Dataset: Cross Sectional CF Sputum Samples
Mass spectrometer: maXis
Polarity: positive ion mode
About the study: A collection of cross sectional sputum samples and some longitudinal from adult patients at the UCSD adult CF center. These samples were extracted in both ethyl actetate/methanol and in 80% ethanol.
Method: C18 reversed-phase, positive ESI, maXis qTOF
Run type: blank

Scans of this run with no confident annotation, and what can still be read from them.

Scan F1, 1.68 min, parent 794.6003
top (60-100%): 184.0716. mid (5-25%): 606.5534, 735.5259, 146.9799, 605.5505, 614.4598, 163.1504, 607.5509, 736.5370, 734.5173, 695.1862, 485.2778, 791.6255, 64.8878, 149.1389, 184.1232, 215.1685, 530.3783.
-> Ion formula probably C46H85NO7P+. This scan alone may not settle the call.

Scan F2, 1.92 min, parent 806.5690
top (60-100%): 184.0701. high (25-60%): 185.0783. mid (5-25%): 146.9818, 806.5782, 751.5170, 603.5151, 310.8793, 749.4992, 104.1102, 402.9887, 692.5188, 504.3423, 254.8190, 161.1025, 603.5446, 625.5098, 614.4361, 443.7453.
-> Ion formula probably C46H81NO8P+.

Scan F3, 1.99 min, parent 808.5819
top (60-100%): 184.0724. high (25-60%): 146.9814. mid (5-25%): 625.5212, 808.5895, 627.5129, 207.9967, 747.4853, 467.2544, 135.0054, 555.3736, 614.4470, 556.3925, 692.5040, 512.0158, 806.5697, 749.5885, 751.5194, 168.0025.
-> Likely formula C46H82NO8P ([M+H]+, ion C46H83NO8P+). Class: Glycerophospholipids. Estimated probability 0.81.
Assigned peaks: m/z 184.0724 C5H15NO4P+; m/z 467.2544 C25H40O6P+; m/z 625.5212 C41H69O4+; m/z 692.5040 C40H71NO6P+; m/z 808.5895 C46H83NO8P+ precursor

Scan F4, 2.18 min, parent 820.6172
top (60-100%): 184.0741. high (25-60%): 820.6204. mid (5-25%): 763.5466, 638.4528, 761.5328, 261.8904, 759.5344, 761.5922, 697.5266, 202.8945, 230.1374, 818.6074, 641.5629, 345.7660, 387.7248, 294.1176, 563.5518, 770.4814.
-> A weak lead: PC O-40:6, C48H86NO7P, [M+H]+. This scan alone may not settle the call. Estimated probability 0.69.
Assigned peaks: m/z 184.0741 C5H15NO4P+; m/z 230.1374 C11H20NO4+; m/z 563.5518 C41H71+; m/z 638.4528 C36H65NO6P+; m/z 763.5466 C44H78NO7P+•; m/z 820.6204 C48H87NO7P+ precursor

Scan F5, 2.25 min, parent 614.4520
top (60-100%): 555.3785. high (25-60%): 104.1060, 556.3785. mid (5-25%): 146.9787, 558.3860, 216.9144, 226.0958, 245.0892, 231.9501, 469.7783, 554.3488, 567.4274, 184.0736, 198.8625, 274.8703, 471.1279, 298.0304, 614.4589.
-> Likely the lipid LPC O-24:1 (C32H66NO6P, [M+Na]+). Estimated probability 0.73.
Assigned peaks: m/z 104.1060 C5H14NO+; m/z 555.3785 C29H57NaO6P+ (C3H9N lost); m/z 558.3860 C28H58NNaO6P+ (C4H8 lost); m/z 614.4589 C32H66NNaO6P+ precursor

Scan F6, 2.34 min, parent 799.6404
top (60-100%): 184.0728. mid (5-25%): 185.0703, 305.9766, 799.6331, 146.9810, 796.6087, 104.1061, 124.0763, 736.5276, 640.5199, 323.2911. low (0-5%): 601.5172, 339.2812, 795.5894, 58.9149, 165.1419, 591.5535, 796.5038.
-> No confident formula. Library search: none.

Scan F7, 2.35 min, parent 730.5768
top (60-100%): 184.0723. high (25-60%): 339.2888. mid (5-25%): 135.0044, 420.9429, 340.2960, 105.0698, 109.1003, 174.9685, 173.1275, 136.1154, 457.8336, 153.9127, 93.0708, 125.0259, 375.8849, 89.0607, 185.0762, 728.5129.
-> Ion formula probably C41H81NO7P+.
Assigned peaks: m/z 93.0708 C7H9+; m/z 105.0698 C8H9+; m/z 109.1003 C8H13+; m/z 184.0723 C5H15NO4P+; m/z 339.2888 C21H39O3+

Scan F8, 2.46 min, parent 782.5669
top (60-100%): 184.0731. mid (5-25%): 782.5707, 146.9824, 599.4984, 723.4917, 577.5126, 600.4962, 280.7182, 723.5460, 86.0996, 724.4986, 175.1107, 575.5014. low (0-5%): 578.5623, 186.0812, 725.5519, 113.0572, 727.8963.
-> Likely the lipid PC 36:4 (C44H80NO8P, [M+H]+). Estimated probability 0.74.
Assigned peaks: m/z 175.1107 C12H15O+; m/z 184.0731 C5H15NO4P+; m/z 575.5014 C37H67O4+; m/z 600.4962 C38H66NO4+; m/z 723.4917 C41H72O8P+ (C3H9N lost); m/z 725.5519 C42H78O7P+ (C2H3NO lost); m/z 782.5707 C44H81NO8P+ precursor

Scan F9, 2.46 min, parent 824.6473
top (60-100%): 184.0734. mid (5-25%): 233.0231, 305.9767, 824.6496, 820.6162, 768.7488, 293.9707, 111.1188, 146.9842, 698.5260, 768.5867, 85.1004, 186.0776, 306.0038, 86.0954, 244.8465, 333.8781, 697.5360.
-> A weak lead: PC O-40:4, C48H90NO7P, [M+H]+. Estimated probability 0.57.
Assigned peaks: m/z 85.1004 C6H13+; m/z 86.0954 C5H12N+; m/z 146.9842 C4H4O4P+; m/z 184.0734 C5H15NO4P+; m/z 768.5867 C44H83NO7P+ (C4H8 lost); m/z 824.6496 C48H91NO7P+ precursor

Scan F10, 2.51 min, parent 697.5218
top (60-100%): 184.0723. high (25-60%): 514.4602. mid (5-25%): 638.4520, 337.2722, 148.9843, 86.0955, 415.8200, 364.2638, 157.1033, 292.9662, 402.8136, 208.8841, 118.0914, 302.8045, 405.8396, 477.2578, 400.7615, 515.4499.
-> A weak lead: SM 34:4;O2, C39H73N2O6P, [M+H]+. This scan alone may not settle the call. Estimated probability 0.62.
Assigned peaks: m/z 86.0955 C5H12N+; m/z 184.0723 C5H15NO4P+; m/z 337.2722 C21H37O3+; m/z 364.2638 C25H34NO+; m/z 514.4602 C34H60NO2+; m/z 638.4520 C36H65NO6P+ (C3H9N lost)

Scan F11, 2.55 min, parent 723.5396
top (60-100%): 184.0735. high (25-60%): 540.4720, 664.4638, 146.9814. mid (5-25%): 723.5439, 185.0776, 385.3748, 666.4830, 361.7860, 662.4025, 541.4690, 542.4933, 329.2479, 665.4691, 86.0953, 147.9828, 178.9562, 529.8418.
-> A weak lead: SM 36:5;O2, C41H75N2O6P, [M+H]+. This scan alone may not settle the call. Estimated probability 0.58.
Assigned peaks: m/z 86.0953 C5H12N+; m/z 184.0735 C5H15NO4P+; m/z 329.2479 C22H33O2+; m/z 542.4933 C36H64NO2+; m/z 666.4830 C38H69NO6P+ (C3H7N lost); m/z 723.5439 C41H76N2O6P+ precursor

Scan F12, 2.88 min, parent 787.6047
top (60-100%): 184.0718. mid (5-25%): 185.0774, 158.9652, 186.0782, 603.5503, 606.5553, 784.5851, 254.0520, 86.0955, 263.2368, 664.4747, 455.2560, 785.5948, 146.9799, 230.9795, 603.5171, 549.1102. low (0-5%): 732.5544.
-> Ion formula probably C44H85NO8P+. The selected precursor is its M+1 isotope peak. Estimated probability 0.78.

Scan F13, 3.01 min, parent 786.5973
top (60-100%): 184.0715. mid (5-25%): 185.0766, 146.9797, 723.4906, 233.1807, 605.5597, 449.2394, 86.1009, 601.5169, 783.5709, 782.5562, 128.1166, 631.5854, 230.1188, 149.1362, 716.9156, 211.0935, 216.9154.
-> Ion formula C44H85NO8P+; adduct and structure open.

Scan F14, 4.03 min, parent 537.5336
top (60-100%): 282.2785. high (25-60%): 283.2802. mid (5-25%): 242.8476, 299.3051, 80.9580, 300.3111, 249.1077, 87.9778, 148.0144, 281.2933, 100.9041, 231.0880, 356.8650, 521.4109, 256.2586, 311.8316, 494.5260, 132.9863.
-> Ion formula probably C34H69N2O2+.

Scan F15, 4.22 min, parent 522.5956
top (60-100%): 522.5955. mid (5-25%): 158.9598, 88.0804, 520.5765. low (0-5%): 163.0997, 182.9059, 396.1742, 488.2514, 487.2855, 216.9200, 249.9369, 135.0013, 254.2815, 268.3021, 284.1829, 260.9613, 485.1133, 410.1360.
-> Ion formula probably C36H76N+.
